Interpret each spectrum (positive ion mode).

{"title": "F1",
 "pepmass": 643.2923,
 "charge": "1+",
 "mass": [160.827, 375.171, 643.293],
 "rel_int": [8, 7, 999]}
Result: The ion is C33H50NaO7P2+. This ion alone may not settle the call. Eluted at 4.8 min. CE 25.

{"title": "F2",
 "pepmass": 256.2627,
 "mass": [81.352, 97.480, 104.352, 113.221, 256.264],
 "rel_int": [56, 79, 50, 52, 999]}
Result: Ion formula probably C16H34NO+. A better scan would help confirm this. Eluted at 4.8 min. CE 25.

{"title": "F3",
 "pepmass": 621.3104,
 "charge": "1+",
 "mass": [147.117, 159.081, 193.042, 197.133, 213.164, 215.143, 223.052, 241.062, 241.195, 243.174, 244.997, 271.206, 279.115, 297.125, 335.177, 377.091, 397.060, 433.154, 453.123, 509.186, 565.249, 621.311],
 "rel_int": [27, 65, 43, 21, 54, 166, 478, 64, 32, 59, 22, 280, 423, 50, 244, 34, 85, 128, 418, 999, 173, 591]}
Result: The ion is C33H51O7P2+. Eluted at 4.8 min. CE 25.

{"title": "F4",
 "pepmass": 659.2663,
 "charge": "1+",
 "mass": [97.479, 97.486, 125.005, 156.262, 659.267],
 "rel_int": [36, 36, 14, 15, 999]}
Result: The ion is C33H50KO7P2+. This ion alone may not settle the call. Eluted at 4.8 min. CE 25.

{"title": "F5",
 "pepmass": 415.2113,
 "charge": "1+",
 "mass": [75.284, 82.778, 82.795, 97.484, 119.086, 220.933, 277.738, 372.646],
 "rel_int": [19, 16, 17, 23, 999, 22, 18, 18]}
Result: Ion formula probably C24H31O6+. Eluted at 4.9 min. CE 25.
Ranked candidates for C24H32O7 [M+H-H2O]+: Schizandrin, COc1cc2c(c(OC)c1OC)-c1c(cc(OC)c(OC)c1OC)CC(C)(O)C(C)C2, p=0.30; other, p=0.70
Annotated peaks: 119.086 = C9H11+

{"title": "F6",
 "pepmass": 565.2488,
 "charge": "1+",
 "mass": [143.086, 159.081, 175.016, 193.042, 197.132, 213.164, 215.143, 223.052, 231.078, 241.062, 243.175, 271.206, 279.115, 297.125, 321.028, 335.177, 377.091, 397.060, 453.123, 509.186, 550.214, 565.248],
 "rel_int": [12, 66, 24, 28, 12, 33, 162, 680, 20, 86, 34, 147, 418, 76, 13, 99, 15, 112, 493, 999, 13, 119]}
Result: Ion formula probably C29H43O7P2+. Eluted at 4.7 min. CE 25.

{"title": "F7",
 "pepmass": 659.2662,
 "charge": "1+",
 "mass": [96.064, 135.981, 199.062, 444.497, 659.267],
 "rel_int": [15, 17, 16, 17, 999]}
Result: Ion formula probably C33H50KO7P2+. This ion alone may not settle the call. Eluted at 4.7 min. CE 25.

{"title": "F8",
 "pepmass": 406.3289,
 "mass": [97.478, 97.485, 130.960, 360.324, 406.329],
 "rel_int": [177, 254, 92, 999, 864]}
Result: Ion formula probably C23H45NNaO3+. A better scan would help confirm this. Eluted at 4.9 min. CE 25.

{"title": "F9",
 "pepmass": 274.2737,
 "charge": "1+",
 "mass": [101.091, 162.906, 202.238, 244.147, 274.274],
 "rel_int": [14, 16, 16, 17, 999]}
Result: Ion formula probably C16H36NO2+. Eluted at 4.8 min. CE 25.

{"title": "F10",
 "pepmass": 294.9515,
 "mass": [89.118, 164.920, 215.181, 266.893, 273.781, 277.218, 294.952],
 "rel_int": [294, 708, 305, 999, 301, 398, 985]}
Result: Likely inorganic or metal-containing ion. A better scan would help confirm this. The spectrum may be mixed. Eluted at 4.9 min. CE 25.

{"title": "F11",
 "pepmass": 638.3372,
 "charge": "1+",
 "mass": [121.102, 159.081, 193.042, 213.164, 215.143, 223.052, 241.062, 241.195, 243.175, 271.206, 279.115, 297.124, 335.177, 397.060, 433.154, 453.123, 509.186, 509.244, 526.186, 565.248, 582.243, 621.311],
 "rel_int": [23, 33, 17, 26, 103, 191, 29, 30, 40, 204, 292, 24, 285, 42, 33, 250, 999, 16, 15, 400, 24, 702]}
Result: Ion formula probably C33H54NO7P2+. Eluted at 4.8 min. CE 25.

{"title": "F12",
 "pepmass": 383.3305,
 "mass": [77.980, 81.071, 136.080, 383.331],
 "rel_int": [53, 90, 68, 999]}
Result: Ion formula probably C27H43O+. A better scan would help confirm this. Eluted at 4.8 min. CE 25.

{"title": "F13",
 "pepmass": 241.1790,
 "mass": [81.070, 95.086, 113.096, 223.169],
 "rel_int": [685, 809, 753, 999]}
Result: The ion is C14H25O3+. Eluted at 4.8 min. CE 25.
Annotated peaks: 81.070 = C6H9+; 95.086 = C7H11+; 113.096 = C7H13O+

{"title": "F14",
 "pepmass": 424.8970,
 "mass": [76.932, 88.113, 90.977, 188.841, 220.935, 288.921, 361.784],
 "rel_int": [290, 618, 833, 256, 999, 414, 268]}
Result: Likely inorganic or metal-containing ion. Eluted at 4.7 min. CE 25.

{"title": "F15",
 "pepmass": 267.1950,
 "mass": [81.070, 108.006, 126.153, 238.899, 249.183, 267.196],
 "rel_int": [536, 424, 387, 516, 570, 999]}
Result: Ion formula probably C16H27O3+. A better scan would help confirm this. Eluted at 4.9 min. CE 25.

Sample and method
Species: Homo sapiens
Acquired on: Thermo Q Exactive Orbitrap
Run details: a blank or control run
Material: renal cancer cells
Method: positive ion mode
Strain: RCC4
Medium: DMEM with 10% fetal bovine serum
Extract: methanol-chloroform lipid extraction
Genotype: control shRNA (shNC)
Project: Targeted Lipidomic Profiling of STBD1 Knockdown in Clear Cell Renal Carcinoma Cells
